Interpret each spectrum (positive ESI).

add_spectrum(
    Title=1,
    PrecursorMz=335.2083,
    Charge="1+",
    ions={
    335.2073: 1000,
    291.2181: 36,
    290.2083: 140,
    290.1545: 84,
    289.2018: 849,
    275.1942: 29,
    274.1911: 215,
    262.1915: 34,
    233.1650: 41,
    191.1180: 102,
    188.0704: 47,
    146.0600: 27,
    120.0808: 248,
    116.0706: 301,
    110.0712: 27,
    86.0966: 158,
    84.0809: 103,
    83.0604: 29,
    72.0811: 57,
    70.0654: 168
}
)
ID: Ion formula probably C17H27N4O3+. This scan alone may not settle the call. (p = 0.79). Retention time: 1.9 min.

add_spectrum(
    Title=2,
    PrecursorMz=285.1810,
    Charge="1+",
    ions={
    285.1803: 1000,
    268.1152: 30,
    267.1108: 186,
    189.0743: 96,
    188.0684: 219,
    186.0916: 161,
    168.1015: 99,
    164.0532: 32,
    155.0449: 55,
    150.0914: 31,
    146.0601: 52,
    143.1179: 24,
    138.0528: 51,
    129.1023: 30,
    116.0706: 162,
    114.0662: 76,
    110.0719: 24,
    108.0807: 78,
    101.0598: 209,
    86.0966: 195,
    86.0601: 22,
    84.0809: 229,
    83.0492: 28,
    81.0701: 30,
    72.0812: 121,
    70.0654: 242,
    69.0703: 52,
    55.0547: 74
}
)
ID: Assigned ions: 186.0916 C12H12NO+, 116.0706 C5H10NO2+, 101.0598 C5H9O2+, 86.0966 C5H12N+, 84.0809 C5H10N+, 70.0654 C4H8N+. Likely formula C14H24N2O4 ([M+H]+, ion C14H25N2O4+). (p = 0.74). Retention time: 1.9 min.

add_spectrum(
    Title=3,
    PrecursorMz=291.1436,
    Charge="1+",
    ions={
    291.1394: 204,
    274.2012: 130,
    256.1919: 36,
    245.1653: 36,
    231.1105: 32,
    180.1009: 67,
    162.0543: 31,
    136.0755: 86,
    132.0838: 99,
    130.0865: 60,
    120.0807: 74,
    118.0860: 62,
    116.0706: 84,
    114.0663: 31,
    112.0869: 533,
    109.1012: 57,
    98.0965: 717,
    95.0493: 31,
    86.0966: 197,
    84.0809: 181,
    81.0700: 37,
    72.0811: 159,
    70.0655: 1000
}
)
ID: Ion formula probably C14H19N4O3+. This spectrum alone may not be enough to confirm it. (p = 0.54). Retention time: 1.9 min.

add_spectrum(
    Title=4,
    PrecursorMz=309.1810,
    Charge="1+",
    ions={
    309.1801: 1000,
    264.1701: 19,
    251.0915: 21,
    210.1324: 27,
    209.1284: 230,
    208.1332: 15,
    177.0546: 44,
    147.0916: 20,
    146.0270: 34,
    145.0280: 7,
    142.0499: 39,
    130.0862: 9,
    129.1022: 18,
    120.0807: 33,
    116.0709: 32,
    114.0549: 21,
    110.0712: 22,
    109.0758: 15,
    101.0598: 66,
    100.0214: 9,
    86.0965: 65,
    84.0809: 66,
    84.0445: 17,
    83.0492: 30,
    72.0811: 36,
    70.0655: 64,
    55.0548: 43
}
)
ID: Likely formula C16H24N2O4 ([M+H]+, ion C16H25N2O4+). This scan alone may not settle the call. (p = 0.71). Retention time: 1.9 min.

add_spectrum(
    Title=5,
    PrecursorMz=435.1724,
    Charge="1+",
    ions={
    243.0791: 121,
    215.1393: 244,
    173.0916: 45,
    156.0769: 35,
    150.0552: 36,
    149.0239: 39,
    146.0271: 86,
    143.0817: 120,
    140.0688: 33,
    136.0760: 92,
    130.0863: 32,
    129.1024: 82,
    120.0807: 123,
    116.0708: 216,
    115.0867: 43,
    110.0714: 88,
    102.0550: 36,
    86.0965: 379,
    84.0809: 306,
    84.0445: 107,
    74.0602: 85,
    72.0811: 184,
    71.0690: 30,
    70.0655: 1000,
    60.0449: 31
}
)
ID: Formula candidates: C16H27N4O10+ (score 0.49, explains 91%). Low-mass fragments fit 116.0708 C5H10NO2+, 86.0965 C5H12N+, 84.0809 C5H10N+, 72.0811 C4H10N+, 70.0655 C4H8N+. Often a marker: 86.0965 (leucine or isoleucine immonium), 84.0809 (lysine or pipecolate immonium), 70.0655 (proline immonium); isomers are possible. Retention time: 1.9 min.

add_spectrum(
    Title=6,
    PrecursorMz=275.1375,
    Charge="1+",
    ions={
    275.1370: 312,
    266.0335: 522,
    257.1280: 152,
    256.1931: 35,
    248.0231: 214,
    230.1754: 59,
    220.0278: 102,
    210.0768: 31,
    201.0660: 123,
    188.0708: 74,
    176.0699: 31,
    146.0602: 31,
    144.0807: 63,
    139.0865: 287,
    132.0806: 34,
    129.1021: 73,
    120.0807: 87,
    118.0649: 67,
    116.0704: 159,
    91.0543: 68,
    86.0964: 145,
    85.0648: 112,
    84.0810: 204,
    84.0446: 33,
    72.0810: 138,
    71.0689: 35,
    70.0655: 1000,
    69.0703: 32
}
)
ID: Likely formula C15H18N2O3 ([M+H]+, ion C15H19N2O3+). This scan alone may not settle the call. (p = 0.77). Retention time: 1.9 min.

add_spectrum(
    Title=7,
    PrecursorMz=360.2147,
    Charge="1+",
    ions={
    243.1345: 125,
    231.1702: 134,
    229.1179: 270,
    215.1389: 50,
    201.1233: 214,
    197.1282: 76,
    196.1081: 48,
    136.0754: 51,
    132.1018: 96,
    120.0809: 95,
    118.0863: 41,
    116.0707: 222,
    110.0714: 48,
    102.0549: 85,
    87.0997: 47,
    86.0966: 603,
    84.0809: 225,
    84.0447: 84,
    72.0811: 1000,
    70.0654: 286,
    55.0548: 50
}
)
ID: Ion formula probably C16H30N3O6+. This scan alone may not settle the call. (p = 0.66). Retention time: 1.9 min.
Structure candidates for C16H29N3O6 [M+H]+, most likely first: Glu-Ile-Val, CCC(C)C(NC(=O)C(N)CCC(=O)O)C(=O)NC(C(=O)O)C(C)C, p=0.22; Glu-Leu-Val, CC(C)CC(NC(=O)C(N)CCC(=O)O)C(=O)NC(C(=O)O)C(C)C, p=0.05; none of these, p=0.73

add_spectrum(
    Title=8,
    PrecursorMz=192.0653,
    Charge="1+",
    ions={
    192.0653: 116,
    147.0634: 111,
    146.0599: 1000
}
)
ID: Tentatively 5-hydroxyindole-3-acetic acid, O=C(O)Cc1c[nH]c2ccc(O)cc12 (C10H9NO3, [M+H]+). (p = 0.52). Retention time: 2.0 min.
Structure candidates for C10H9NO3 [M+H]+, most likely first: 5-hydroxyindole-3-acetic acid, O=C(O)Cc1c[nH]c2ccc(O)cc12, p=0.52; (2-oxo-2,3-dihydro-1H-indol-3-yl)acetic acid, O=C(O)CC1C(O)=Nc2ccccc21, p=0.04; none of these, p=0.44

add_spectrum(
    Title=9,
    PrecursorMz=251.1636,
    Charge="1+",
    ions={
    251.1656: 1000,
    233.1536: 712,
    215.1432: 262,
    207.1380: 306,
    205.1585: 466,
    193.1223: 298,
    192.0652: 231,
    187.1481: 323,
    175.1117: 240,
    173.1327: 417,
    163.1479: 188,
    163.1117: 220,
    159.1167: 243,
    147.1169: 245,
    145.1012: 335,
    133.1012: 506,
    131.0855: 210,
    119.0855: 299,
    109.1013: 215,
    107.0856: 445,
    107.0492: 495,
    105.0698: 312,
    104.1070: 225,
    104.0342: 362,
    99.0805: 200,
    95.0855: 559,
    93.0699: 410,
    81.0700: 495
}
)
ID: Precursor loses H2O to 233.1536, 2 H2O to 215.1432, CH2O2 to 205.1585, CH2O2 + H2O to 187.1481. Low-mass fragments fit 173.1327 C13H17+, 107.0856 C8H11+, 95.0855 C7H11+, 93.0699 C7H9+, 81.0700 C6H9+. Retention time: 2.0 min.

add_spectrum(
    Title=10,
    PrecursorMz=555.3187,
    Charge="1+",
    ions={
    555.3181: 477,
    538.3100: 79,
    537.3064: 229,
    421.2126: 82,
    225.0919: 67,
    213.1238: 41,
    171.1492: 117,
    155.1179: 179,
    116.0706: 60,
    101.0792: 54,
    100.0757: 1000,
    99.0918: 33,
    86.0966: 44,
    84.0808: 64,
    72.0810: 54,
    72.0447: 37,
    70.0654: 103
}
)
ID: Likely formula C30H42N4O6 ([M+H]+, ion C30H43N4O6+). This scan alone may not settle the call. (p = 0.85). Retention time: 2.0 min.

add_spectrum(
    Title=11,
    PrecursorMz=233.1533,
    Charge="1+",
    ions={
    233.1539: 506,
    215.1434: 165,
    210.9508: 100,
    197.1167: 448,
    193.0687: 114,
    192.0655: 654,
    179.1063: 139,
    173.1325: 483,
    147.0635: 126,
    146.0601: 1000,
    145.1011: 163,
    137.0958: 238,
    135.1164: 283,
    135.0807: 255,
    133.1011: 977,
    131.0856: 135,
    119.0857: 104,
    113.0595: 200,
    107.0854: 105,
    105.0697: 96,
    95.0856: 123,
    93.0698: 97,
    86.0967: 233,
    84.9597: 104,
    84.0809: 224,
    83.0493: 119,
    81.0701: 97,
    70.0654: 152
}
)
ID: Precursor loses H2O to 215.1434, C2H4O2 to 173.1325. Low-mass fragments fit 173.1325 C13H17+, 135.1164 C10H15+, 135.0807 C9H11O+, 86.0967 C5H12N+, 84.0809 C5H10N+. Often a marker: 86.0967 (leucine or isoleucine immonium), 84.0809 (lysine or pipecolate immonium); isomers are possible. Retention time: 2.0 min.

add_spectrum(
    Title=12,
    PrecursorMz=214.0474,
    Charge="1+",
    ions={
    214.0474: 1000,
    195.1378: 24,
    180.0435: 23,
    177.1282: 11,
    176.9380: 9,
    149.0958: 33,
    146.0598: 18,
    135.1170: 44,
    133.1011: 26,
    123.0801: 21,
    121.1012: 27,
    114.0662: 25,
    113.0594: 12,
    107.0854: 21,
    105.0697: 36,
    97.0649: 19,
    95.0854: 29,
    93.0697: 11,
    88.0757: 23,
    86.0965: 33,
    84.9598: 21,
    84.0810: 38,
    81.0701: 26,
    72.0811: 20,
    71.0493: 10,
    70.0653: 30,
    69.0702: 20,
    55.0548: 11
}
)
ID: Assigned ions: 146.0598 C9H8NO+, 105.0697 C8H9+, 93.0697 C7H9+, 71.0493 C4H7O+, 55.0548 C4H7+. Likely formula C10H9NO3 ([M+Na]+, ion C10H9NNaO3+). Retention time: 2.0 min.

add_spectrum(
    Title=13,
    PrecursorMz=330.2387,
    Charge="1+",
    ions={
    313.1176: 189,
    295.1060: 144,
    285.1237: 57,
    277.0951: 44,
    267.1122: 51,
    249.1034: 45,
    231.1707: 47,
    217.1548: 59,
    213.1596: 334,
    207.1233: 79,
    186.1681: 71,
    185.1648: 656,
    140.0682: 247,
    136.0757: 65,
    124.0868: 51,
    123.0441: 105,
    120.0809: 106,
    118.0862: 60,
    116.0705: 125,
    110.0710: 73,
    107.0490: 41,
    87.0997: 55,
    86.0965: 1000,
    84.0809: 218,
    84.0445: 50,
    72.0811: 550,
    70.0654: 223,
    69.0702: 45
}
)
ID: Peaks explained: 213.1596 C11H21N2O2+, 185.1648 C10H21N2O+, 86.0965 C5H12N+, 72.0811 C4H10N+. Likely formula C16H31N3O4 ([M+H]+, ion C16H32N3O4+). (p = 0.96). Retention time: 2.0 min.
Structure candidates for C16H31N3O4 [M+H]+, most likely first: Leu-Val-Val, CC(C)CC(N)C(=O)NC(C(=O)NC(C(=O)O)C(C)C)C(C)C, p=0.11; Ile-Val-Val, CCC(C)C(N)C(=O)NC(C(=O)NC(C(=O)O)C(C)C)C(C)C, p=0.05; Val-Ile-Val, CCC(C)C(NC(=O)C(N)C(C)C)C(=O)NC(C(=O)O)C(C)C, p=0.05; Val-Leu-Val, CC(C)CC(NC(=O)C(N)C(C)C)C(=O)NC(C(=O)O)C(C)C, p=0.03; none of these, p=0.76

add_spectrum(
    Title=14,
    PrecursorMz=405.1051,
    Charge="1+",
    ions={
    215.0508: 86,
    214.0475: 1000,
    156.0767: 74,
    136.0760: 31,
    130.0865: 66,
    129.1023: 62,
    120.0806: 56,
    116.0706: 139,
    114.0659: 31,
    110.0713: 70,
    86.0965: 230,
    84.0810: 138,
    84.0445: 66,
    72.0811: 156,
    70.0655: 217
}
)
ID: Peaks explained: 214.0475 C10H9NNaO3+, 116.0706 C5H10NO2+, 72.0811 C4H10N+, 70.0655 C4H8N+. Ion formula probably C20H18N2NaO6+. (p = 0.54). Retention time: 2.0 min.

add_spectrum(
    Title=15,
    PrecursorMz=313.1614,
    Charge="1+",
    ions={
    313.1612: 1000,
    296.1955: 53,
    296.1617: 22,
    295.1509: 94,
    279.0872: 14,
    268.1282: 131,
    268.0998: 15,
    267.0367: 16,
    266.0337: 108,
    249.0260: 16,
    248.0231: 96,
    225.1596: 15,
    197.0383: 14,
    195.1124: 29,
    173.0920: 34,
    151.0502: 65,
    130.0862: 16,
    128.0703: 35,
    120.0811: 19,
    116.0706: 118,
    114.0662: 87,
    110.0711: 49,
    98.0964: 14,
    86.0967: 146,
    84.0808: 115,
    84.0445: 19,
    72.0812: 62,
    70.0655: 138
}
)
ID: Formula candidates: C12H21N6O4+ (score 0.82, explains 78%). If right, neutral C12H20N6O4, [M+H]+. Under C12H21N6O4+: main product ions: 116.0706 C5H10NO2+, 86.0967 C5H12N+, 84.0808 C5H10N+, 70.0655 C4H8N+. Precursor loses H2O to 295.1509. Retention time: 2.0 min.

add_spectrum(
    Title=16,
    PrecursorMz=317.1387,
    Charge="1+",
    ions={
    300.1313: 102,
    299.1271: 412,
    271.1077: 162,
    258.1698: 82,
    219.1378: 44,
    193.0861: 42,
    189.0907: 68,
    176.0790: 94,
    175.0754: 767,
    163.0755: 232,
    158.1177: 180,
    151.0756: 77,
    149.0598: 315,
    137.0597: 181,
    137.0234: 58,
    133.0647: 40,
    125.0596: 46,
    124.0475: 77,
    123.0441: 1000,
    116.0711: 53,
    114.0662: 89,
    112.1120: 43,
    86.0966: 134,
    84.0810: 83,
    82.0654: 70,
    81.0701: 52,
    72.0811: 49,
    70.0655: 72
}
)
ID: Formula candidates: C12H22N4O4P+ (score 0.09, explains 96%). Low-mass fragments fit 116.0711 C5H10NO2+, 86.0966 C5H12N+, 84.0810 C5H10N+, 82.0654 C5H8N+, 70.0655 C4H8N+. Retention time: 2.1 min.

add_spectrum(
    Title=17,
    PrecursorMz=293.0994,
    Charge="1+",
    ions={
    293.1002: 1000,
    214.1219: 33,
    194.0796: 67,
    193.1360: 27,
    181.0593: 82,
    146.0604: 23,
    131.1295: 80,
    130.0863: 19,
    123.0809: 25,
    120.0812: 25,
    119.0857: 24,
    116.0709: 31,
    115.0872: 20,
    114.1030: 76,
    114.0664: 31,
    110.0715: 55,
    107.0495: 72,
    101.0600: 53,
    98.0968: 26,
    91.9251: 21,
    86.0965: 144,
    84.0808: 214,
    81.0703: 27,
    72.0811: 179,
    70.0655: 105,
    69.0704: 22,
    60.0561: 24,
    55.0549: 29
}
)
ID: Formula candidates: C11H13N6O4+ (score 0.34, explains 87%). Low-mass fragments fit 131.1295 C5H15N4+, 86.0965 C5H12N+, 84.0808 C5H10N+, 72.0811 C4H10N+, 70.0655 C4H8N+. Often a marker: 86.0965 (leucine or isoleucine immonium), 84.0808 (lysine or pipecolate immonium), 70.0655 (proline immonium); isomers are possible. Retention time: 2.1 min.

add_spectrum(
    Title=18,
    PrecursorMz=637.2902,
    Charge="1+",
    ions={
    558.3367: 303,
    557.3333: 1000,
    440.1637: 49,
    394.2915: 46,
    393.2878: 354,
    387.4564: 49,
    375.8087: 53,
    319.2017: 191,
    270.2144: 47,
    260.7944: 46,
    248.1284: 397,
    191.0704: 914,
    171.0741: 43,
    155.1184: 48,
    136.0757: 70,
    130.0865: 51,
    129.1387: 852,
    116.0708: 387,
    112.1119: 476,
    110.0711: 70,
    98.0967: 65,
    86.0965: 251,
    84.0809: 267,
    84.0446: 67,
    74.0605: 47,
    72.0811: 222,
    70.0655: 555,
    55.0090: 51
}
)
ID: Precursor loses SO3 to 557.3333. Low-mass fragments fit 129.1387 C7H17N2+, 116.0708 C5H10NO2+, 112.1119 C7H14N+, 84.0809 C5H10N+, 70.0655 C4H8N+. Often a marker: 84.0809 (lysine or pipecolate immonium), 70.0655 (proline immonium); isomers are possible. Retention time: 2.1 min.

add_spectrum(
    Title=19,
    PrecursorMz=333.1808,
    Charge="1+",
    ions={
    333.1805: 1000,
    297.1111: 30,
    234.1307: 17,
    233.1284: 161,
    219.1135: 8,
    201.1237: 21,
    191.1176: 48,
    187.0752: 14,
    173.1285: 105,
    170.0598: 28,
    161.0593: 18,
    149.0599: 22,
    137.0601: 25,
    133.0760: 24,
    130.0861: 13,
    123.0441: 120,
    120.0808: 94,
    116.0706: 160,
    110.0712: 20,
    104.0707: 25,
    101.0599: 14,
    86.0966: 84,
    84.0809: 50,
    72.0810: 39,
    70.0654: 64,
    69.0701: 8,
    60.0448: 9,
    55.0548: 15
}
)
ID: Assigned ions: 233.1284 C13H17N2O2+, 123.0441 C7H7O2+, 116.0706 C5H10NO2+. Ion formula probably C18H25N2O4+. (p = 0.54). Retention time: 2.1 min.

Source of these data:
Source: Mus musculus
Instrument: Q Exactive
Study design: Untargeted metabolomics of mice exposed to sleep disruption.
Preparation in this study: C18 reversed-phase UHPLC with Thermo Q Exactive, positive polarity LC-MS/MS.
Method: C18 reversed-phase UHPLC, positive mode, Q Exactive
Strain: C57BL/6N
Treatment: sleep disruption (group not specified)
Data set: ONR MouseStudy
